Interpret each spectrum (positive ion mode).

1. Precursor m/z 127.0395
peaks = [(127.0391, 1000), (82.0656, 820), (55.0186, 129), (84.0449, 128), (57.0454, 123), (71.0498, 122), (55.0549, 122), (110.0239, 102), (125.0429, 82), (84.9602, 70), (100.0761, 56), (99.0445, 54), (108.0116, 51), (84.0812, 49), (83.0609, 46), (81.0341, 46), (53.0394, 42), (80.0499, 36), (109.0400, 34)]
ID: Ion formula probably C6H7O3+. Retention time: 2.6 min.

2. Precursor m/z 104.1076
peaks = [(104.1073, 1000, "C5H14NO+ precursor"), (60.0815, 236, "C3H10N+"), (60.0451, 216, "C2H6NO+"), (58.0658, 205, "C3H8N+"), (87.0445, 107), (86.0605, 44), (56.9655, 37), (85.0289, 33), (102.0916, 30), (69.0341, 30), (56.0502, 29, "C3H6N+"), (61.0113, 23), (88.0398, 23), (79.0548, 18), (79.0184, 16), (102.0553, 16), (95.0496, 11), (62.9297, 11), (53.0393, 11, "C4H5+"), (74.0606, 10, "C3H8NO+")]
ID: Ion formula probably C5H14NO+. Possibly formed in the source. Retention time: 2.5 min.

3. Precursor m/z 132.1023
peaks = [(86.0968, 1000, "C5H12N+"), (84.0449, 143, "C4H6NO+"), (90.0554, 118, "C3H8NO2+"), (87.1001, 63), (69.0705, 54, "C5H9+"), (85.0482, 44), (84.0812, 43, "C5H10N+")]
ID: [M+H]+ of C6H13NO2; a weak lead is Leucine, CC(C)CC(N)C(=O)O or something close to it. Retention time: 2.7 min.
Candidates for C6H13NO2 [M+H]+, with the chance of each: Leucine, CC(C)CC(N)C(=O)O 0.65; Isoleucine, CCC(C)C(N)C(=O)O 0.05; other 0.30

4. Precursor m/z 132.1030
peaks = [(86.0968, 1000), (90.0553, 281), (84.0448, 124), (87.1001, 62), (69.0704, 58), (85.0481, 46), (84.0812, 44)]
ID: Losses from the precursor: C3H6 to 90.0553, CH2O2 to 86.0968. Small ions: 90.0553 C3H8NO2+, 86.0968 C5H12N+, 69.0704 C5H9+. Retention time: 2.4 min.

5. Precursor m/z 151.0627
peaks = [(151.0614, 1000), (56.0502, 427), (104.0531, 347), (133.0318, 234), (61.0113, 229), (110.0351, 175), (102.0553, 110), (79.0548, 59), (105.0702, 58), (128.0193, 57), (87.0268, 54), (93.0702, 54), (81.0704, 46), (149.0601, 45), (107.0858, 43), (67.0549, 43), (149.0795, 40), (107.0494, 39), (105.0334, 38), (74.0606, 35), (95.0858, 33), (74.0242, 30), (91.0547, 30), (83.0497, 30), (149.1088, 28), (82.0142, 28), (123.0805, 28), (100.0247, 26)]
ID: Composition C6H7N4O+; not identified further. Retention time: 2.4 min.

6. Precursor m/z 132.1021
peaks = [(86.0968, 1000, "C5H12N+"), (90.0553, 157, "C3H8NO2+"), (84.0449, 133, "C4H6NO+"), (87.1001, 62), (85.0481, 59), (69.0705, 56, "C5H9+"), (84.0812, 48, "C5H10N+")]
ID: [M+H]+ of C6H13NO2; a weak lead is Leucine, CC(C)CC(N)C(=O)O or something close to it. Retention time: 3.4 min.
Candidates for C6H13NO2 [M+H]+, with the chance of each: Leucine, CC(C)CC(N)C(=O)O 0.65; Isoleucine, CCC(C)C(N)C(=O)O 0.05; other 0.30

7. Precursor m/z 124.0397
peaks = [(124.0394, 1000, "C6H6NO2+ precursor"), (80.0500, 156, "C5H6N+"), (96.0448, 79, "C5H6NO+"), (78.0344, 37, "C5H4N+"), (81.0703, 14), (95.0494, 8), (108.0117, 8), (81.0532, 8), (84.0448, 8), (106.0289, 7, "C6H4NO+")]
ID: Tentatively nicotinic acid, O=C(O)c1cccnc1 (C6H5NO2, [M+H]+). Retention time: 2.7 min.
Candidates for C6H5NO2 [M+H]+, with the chance of each: nicotinic acid, O=C(O)c1cccnc1 0.66; other 0.34

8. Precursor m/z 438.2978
peaks = [(266.2837, 1000, "C18H36N+"), (438.2967, 710, "C21H45NO6P+ precursor"), (284.2941, 537, "C18H38NO+"), (95.0859, 402, "C7H11+"), (420.2864, 351, "C21H43NO5P+"), (84.0812, 298, "C5H10N+"), (267.2876, 213), (81.0704, 212, "C6H9+"), (107.0859, 191, "C8H11+"), (69.0704, 181, "C5H9+"), (155.0101, 169, "C3H8O5P+"), (119.0857, 162, "C9H11+"), (109.1012, 159, "C8H13+"), (55.0549, 151, "C4H7+"), (93.0702, 148, "C7H9+"), (57.0706, 144, "C4H9+"), (135.1169, 128, "C10H15+"), (121.1011, 128, "C9H13+"), (98.9844, 128, "H4O4P+"), (67.0548, 127, "C5H7+"), (149.1324, 127, "C11H17+"), (285.2982, 122), (245.1894, 117), (105.0701, 113, "C8H9+"), (85.0286, 107, "C4H5O2+"), (421.2884, 103), (147.1164, 96, "C11H15+"), (83.0859, 96, "C6H11+")]
ID: Probably LPE O-16:1, C21H44NO6P, as [M+H]+. Retention time: 3.1 min.

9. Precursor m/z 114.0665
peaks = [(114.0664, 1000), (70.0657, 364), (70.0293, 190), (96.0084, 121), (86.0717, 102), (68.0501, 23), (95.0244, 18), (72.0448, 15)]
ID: Likely formula C4H7N3O ([M+H]+, ion C4H8N3O+). Retention time: 3.3 min.

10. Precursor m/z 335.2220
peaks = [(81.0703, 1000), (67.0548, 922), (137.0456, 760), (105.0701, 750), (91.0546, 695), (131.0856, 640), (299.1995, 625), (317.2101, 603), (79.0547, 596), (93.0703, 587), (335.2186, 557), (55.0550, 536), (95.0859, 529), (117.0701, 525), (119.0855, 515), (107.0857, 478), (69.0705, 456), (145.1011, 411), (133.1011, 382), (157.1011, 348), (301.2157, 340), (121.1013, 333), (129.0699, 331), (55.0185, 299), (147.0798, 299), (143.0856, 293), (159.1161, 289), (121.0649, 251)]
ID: Small ions: 157.1011 C12H13+, 145.1011 C11H13+, 143.0856 C11H11+, 133.1011 C10H13+, 131.0856 C10H11+, 129.0699 C10H9+, 121.1013 C9H13+, 119.0855 C9H11+, 117.0701 C9H9+, 107.0857 C8H11+, 105.0701 C8H9+, 95.0859 C7H11+, 93.0703 C7H9+, 91.0546 C7H7+, 81.0703 C6H9+, 79.0547 C6H7+, 69.0705 C5H9+, 67.0548 C5H7+, 55.0550 C4H7+, 55.0185 C3H3O+. Retention time: 2.7 min.

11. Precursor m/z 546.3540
peaks = [(104.1073, 1000, "C5H14NO+"), (487.2791, 288, "C23H45NaO7P+"), (86.0969, 258, "C5H12N+"), (546.3483, 230, "C26H54NNaO7P+ precursor"), (184.0733, 168), (146.9817, 138, "C2H5NaO4P+"), (105.1106, 62), (60.0814, 59, "C3H10N+"), (488.2818, 55), (57.0705, 49, "C4H9+"), (341.3047, 48, "C21H41O3+"), (125.0001, 43)]
ID: Likely formula C26H54NO7P ([M+Na]+, ion C26H54NNaO7P+). Likely class: Glycerophospholipids. Retention time: 3.3 min.

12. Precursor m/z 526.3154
peaks = [(104.1073, 1000, "C5H14NO+"), (184.0732, 950, "C5H15NO4P+"), (86.0968, 508, "C5H12N+"), (124.9999, 289, "C2H6O4P+"), (524.3704, 266), (341.3040, 198), (60.0815, 154, "C3H10N+"), (88.0397, 150, "C3H6NO2+"), (98.9845, 113, "H4O4P+"), (57.0706, 80, "C4H9+"), (185.0766, 77), (106.0500, 65, "C3H8NO3+"), (105.1104, 61), (71.0734, 56), (506.3603, 55), (155.0100, 55, "C3H8O5P+"), (71.0861, 55, "C5H11+"), (342.3058, 46)]
ID: A weak lead: LPS 18:0, C24H48NO9P, [M+H]+. Retention time: 3.1 min.

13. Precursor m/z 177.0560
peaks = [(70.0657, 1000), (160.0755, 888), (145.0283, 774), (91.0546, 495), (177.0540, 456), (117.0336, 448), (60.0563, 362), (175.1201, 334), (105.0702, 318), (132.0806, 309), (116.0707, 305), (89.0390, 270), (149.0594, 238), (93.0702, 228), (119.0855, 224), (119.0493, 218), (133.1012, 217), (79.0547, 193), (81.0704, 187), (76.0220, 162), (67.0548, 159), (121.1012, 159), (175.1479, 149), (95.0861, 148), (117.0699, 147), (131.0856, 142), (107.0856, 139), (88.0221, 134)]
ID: Losses from the precursor: C3H2O3 to 91.0546. Small ions: 117.0699 C9H9+, 116.0707 C5H10NO2+, 105.0702 C8H9+, 91.0546 C7H7+, 89.0390 C7H5+, 79.0547 C6H7+, 70.0657 C4H8N+, 67.0548 C5H7+. Retention time: 2.4 min.

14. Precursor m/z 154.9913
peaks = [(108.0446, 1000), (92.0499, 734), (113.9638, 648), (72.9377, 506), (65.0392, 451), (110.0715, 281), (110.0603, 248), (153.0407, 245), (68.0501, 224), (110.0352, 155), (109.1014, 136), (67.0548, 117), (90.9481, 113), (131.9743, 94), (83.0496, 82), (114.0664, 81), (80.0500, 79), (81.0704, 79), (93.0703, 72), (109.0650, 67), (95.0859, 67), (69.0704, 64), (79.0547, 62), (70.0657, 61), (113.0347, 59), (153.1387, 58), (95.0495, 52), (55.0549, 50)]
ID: Probably not a sample metabolite as such: iron adduct ion, FeC4H7N2O+. A better scan would help confirm this. Retention time: 2.4 min.

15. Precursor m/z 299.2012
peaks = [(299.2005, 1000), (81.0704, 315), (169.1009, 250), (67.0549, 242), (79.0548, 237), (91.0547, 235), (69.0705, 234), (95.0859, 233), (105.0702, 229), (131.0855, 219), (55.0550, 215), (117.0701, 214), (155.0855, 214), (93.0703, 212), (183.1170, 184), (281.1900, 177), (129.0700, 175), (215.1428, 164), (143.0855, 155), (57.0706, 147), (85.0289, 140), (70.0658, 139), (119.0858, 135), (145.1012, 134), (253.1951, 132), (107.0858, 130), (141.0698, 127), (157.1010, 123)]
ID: Losses from the precursor: H2O to 281.1900, CH2O2 to 253.1951. Small ions: 169.1009 C13H13+, 157.1010 C12H13+, 155.0855 C12H11+, 145.1012 C11H13+, 143.0855 C11H11+, 141.0698 C11H9+, 131.0855 C10H11+, 129.0700 C10H9+, 119.0858 C9H11+, 117.0701 C9H9+, 107.0858 C8H11+, 105.0702 C8H9+, 95.0859 C7H11+, 93.0703 C7H9+, 91.0547 C7H7+, 85.0289 C4H5O2+, 81.0704 C6H9+, 79.0548 C6H7+, 70.0658 C4H8N+, 69.0705 C5H9+, 67.0549 C5H7+, 57.0706 C4H9+, 55.0550 C4H7+. Retention time: 2.6 min.

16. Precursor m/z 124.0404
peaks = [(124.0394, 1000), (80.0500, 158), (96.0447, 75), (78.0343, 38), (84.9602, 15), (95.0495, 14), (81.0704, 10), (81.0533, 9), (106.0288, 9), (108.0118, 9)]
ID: Losses from the precursor: CO to 96.0447, CO2 to 80.0500, CH2O2 to 78.0343. Small ions: 96.0447 C5H6NO+, 80.0500 C5H6N+, 78.0343 C5H4N+. Retention time: 2.4 min.

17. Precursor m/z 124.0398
peaks = [(124.0393, 1000, "C6H6NO2+ precursor"), (80.0500, 162, "C5H6N+"), (96.0447, 77, "C5H6NO+"), (78.0343, 37, "C5H4N+"), (81.0702, 12), (84.9600, 12), (95.0496, 10), (106.0289, 9, "C6H4NO+"), (108.0118, 8), (81.0533, 8), (79.0546, 7)]
ID: Tentatively nicotinic acid, O=C(O)c1cccnc1 (C6H5NO2, [M+H]+). Retention time: 2.6 min.
Candidates for C6H5NO2 [M+H]+, with the chance of each: nicotinic acid, O=C(O)c1cccnc1 0.66; other 0.34

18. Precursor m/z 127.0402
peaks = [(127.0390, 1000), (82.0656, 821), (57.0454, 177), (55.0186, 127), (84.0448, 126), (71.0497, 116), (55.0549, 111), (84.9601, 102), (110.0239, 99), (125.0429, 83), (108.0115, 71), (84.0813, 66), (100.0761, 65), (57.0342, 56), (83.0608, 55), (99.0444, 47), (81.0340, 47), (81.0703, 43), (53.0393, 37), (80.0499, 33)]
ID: Small ions: 99.0444 C5H7O2+, 81.0340 C5H5O+, 71.0497 C4H7O+, 57.0454 C2H5N2+, 57.0342 C3H5O+, 55.0549 C4H7+, 55.0186 C3H3O+. Retention time: 2.4 min.

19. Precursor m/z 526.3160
peaks = [(184.0731, 1000, "C5H15NO4P+"), (104.1072, 950, "C5H14NO+"), (86.0968, 520, "C5H12N+"), (124.9998, 286, "C2H6O4P+"), (524.3698, 238), (341.3040, 237), (88.0396, 177, "C3H6NO2+"), (60.0814, 173, "C3H10N+"), (98.9845, 144, "H4O4P+"), (57.0706, 96, "C4H9+"), (106.0501, 87, "C3H8NO3+"), (185.0771, 84), (155.0102, 82, "C3H8O5P+"), (71.0861, 80, "C5H11+"), (105.1106, 68), (506.3575, 60), (342.3080, 56), (62.0607, 56, "C2H8NO+"), (421.2702, 56, "C21H42O6P+"), (71.0735, 51), (60.0449, 48, "C2H6NO+"), (95.0856, 46, "C7H11+")]
ID: A weak lead: LPS 18:0, C24H48NO9P, [M+H]+. Retention time: 3.3 min.

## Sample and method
Organism or sample type: Mus musculus
Instrument: Q Exactive Plus
Study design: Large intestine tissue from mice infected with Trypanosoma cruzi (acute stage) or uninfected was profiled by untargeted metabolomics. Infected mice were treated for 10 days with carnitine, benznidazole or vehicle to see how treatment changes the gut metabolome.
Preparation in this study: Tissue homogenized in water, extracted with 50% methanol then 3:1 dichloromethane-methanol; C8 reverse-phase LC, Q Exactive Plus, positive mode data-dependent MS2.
Intestine segment position: B
Health: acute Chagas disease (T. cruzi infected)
Material: large intestine tissue
Time: 10 days of treatment
Treatment: carnitine
Title: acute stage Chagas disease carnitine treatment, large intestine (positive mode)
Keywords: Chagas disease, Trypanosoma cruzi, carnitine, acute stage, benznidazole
